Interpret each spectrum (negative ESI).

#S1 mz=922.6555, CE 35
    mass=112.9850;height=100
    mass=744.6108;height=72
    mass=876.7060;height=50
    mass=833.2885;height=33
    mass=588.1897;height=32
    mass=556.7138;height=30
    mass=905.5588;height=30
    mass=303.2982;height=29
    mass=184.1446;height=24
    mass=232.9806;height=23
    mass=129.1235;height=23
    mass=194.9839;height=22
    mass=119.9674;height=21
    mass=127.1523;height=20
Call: Tentative composition C52H93NO10P-. A better scan would help confirm this. Much of the strong signal is not assigned to this ion. It comes off at 548 s.

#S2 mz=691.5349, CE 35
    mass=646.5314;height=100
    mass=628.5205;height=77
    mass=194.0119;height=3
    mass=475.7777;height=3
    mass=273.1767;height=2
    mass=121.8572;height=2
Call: Likely inorganic or metal-containing ion. It comes off at 549 s.

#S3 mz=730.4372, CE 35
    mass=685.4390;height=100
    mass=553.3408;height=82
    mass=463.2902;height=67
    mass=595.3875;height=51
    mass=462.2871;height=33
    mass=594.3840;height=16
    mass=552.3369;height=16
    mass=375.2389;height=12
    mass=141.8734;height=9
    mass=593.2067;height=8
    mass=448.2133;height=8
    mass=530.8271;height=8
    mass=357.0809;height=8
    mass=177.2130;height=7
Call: Formula candidates: C37H64NO13-, score 0.19. It comes off at 549 s.

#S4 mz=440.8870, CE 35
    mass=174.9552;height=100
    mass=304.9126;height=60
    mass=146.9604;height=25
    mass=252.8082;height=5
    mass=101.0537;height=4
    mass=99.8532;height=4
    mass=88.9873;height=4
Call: Likely inorganic or metal-containing ion. A better scan would help confirm this. It comes off at 549 s.

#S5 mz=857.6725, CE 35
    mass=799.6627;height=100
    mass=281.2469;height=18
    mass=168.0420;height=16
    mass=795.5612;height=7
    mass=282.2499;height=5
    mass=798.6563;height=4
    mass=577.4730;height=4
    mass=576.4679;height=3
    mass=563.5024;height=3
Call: Likely the lipid SM 41:2;O2 (C46H91N2O6P, [M+CH3COO]-). It comes off at 549 s.
Annotated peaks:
  168.0420: C4H11NO4P-
  281.2469: C18H33O2-

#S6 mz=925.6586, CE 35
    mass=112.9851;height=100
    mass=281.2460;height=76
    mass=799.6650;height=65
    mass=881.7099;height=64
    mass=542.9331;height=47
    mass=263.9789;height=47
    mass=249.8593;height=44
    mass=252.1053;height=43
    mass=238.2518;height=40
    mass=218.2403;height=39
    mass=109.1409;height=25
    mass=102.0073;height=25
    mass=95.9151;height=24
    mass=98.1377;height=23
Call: Tentative composition C49H95N2NaO10P-. This ion alone may not settle the call. It comes off at 550 s.

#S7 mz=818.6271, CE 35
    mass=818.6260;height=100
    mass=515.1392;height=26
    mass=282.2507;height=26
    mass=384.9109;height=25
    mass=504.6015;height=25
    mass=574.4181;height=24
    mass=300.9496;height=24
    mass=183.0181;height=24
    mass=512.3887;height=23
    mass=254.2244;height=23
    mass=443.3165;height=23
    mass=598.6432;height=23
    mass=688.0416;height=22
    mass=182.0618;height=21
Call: Ion formula C45H89NO9P-; adduct and structure open. A better scan would help confirm this. It comes off at 551 s.

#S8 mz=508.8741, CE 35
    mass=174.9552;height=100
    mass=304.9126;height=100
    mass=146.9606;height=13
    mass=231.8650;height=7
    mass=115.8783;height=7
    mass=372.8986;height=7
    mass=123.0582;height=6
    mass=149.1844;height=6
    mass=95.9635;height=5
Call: Likely inorganic or metal-containing ion. The spectrum may be mixed. It comes off at 551 s.

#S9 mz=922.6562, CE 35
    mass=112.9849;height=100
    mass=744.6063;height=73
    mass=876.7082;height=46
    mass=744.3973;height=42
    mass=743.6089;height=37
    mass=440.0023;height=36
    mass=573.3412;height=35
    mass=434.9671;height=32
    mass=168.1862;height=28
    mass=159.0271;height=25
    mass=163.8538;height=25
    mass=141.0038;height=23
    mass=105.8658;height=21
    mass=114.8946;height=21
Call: Tentative composition C52H93NO10P-. A better scan would help confirm this. Much of the strong signal is not assigned to this ion. It comes off at 552 s.

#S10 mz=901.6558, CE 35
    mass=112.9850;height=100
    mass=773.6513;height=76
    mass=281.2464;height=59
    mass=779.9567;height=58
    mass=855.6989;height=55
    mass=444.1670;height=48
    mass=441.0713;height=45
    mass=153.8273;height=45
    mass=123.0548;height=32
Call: Tentative composition C47H95N2NaO10P-. This ion alone may not settle the call. It comes off at 553 s.
Annotated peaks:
  112.9850: C2H2NaO4-

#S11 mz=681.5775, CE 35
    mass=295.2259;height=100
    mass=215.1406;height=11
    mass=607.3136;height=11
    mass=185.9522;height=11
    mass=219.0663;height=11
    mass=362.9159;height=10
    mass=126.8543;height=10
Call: Formula candidates: C40H77N2O6-, score 0.10. It comes off at 553 s.

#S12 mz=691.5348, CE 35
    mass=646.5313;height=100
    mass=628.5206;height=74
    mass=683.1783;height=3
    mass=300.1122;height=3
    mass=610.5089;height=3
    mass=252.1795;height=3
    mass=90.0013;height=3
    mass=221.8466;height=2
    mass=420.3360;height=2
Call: Likely inorganic or metal-containing ion. A better scan would help confirm this. It comes off at 553 s.

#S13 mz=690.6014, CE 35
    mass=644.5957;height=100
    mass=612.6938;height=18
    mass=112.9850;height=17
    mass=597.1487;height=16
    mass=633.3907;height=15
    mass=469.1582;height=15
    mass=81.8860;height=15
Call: Tentative composition C43H80NO5-. It comes off at 554 s.
Annotated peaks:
  644.5957: C42H78NO3- (CH2O2 lost)

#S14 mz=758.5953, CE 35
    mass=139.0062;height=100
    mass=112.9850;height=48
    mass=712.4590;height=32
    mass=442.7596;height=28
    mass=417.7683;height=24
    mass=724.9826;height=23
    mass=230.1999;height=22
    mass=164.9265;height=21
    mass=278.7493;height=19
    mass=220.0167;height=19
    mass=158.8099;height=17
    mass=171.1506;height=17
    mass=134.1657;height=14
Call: Ion formula C44H81NNaO7-; adduct and structure open. This ion alone may not settle the call. Much of the strong signal is not assigned to this ion. It comes off at 554 s.

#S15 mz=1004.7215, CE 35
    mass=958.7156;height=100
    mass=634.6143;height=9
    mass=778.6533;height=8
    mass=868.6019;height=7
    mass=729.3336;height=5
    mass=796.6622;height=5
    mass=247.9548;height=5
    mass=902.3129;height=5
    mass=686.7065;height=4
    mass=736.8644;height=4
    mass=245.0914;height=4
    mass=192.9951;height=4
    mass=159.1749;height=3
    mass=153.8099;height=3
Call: Tentative composition C54H102NO15-. Class: Sphingolipids. It comes off at 555 s.
Annotated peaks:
  634.6143: C41H80NO3-
  778.6533: C47H88NO7-
  796.6622: C47H90NO8-
  868.6019: C44H86NO15-
  958.7156: C53H100NO13- (CH2O2 lost)

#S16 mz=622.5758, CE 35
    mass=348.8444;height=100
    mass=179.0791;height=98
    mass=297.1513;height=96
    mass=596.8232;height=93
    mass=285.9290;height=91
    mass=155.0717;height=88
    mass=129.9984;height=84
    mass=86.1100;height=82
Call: Tentative composition C39H76NO4-. A better scan would help confirm this. Much of the strong signal is not assigned to this ion. It comes off at 556 s.

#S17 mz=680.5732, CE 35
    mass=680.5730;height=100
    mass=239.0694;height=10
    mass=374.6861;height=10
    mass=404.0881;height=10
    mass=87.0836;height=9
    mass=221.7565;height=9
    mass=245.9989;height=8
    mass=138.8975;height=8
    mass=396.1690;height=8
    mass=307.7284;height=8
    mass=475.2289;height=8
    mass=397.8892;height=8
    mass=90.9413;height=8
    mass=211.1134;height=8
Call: Likely inorganic or metal-containing ion. A better scan would help confirm this. It comes off at 556 s.

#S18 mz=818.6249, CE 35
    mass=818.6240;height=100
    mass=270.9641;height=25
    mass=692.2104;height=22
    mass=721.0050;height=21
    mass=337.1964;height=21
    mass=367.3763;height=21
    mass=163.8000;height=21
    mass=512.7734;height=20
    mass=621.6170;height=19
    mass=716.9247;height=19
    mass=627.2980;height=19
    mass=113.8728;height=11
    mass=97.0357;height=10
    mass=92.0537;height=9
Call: Ion formula C45H89NO9P-; adduct and structure open. A better scan would help confirm this. It comes off at 557 s.

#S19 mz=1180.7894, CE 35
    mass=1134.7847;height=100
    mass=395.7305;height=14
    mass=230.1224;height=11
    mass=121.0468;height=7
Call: Tentative composition C61H114NO20-. It comes off at 557 s.
Annotated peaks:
  1134.7847: C60H112NO18- (CH2O2 lost)

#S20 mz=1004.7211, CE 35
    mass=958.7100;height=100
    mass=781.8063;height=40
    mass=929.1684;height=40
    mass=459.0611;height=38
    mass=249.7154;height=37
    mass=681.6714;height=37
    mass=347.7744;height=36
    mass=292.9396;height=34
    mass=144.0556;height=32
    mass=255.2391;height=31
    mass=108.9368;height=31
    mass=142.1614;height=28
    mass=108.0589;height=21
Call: Ion formula C54H102NO15-; adduct and structure open. A better scan would help confirm this. Much of the strong signal is not assigned to this ion. It comes off at 558 s.

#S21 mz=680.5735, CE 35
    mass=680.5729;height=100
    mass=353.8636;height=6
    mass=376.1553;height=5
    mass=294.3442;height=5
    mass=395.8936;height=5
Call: Likely inorganic or metal-containing ion. A better scan would help confirm this. It comes off at 559 s.

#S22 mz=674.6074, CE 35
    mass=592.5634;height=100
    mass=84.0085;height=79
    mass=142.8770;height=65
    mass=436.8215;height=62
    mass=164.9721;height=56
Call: Likely inorganic or metal-containing ion. The spectrum may be mixed. It comes off at 560 s.

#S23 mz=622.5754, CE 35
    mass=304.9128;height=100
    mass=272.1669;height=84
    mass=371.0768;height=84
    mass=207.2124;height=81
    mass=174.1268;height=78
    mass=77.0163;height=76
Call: Tentative composition C39H76NO4-. A better scan would help confirm this. Much of the strong signal is not assigned to this ion. It comes off at 560 s.

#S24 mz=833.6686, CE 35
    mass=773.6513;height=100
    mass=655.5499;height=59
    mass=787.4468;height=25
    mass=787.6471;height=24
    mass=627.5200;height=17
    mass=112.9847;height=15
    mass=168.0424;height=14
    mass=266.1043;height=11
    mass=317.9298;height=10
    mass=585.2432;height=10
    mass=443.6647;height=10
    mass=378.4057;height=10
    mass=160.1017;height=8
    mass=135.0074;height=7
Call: Likely the lipid SM 40:0;O2 (C45H93N2O6P, [M+HCOO]-). It comes off at 561 s.
Annotated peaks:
  168.0424: C4H11NO4P-
  266.1043: C13H16NO5-
  378.4057: C26H52N-
  773.6513: C44H90N2O6P- (C2H4O2 lost)

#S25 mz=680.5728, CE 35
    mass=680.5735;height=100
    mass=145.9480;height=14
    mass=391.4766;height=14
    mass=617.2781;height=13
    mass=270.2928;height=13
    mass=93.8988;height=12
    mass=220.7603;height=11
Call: Likely inorganic or metal-containing ion. A better scan would help confirm this. It comes off at 562 s.

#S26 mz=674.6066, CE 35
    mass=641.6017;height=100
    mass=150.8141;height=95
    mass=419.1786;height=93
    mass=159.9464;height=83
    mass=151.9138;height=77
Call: Likely inorganic or metal-containing ion. It comes off at 563 s.

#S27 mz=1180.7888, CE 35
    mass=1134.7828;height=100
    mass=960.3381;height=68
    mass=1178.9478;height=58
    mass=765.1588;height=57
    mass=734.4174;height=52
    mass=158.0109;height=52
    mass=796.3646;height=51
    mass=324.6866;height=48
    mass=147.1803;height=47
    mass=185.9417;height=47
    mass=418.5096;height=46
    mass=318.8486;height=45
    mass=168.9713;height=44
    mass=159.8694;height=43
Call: Tentative composition C61H114NO20-. A better scan would help confirm this. Much of the strong signal is not assigned to this ion. It comes off at 564 s.

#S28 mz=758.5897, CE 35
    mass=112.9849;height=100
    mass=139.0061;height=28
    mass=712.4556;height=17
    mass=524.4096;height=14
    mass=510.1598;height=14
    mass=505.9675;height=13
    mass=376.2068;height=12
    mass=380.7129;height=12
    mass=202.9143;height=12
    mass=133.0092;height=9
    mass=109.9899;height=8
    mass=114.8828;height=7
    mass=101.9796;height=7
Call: Tentative composition C44H81NNaO7-. This ion alone may not settle the call. It comes off at 564 s.
Annotated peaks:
  112.9849: C2H2NaO4-
  524.4096: C32H55NNaO3-

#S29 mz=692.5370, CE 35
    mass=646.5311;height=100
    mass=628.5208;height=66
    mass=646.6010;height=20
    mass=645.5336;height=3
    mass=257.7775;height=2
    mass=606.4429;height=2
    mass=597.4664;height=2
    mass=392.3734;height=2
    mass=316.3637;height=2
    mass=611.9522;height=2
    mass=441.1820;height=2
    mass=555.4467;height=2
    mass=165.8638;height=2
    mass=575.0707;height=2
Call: Likely inorganic or metal-containing ion. The spectrum may be mixed. It comes off at 564 s.

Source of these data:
Organism: Homo sapiens
Mass spectrometer: Obitrap ID-X Tribrid
Time: 872 days post-mortem
Clinical group: deceased body donor
Material: tibial bone
Method: HILIC, negative ESI, metabolomics
Decomposition stage: Skeletonised
Study: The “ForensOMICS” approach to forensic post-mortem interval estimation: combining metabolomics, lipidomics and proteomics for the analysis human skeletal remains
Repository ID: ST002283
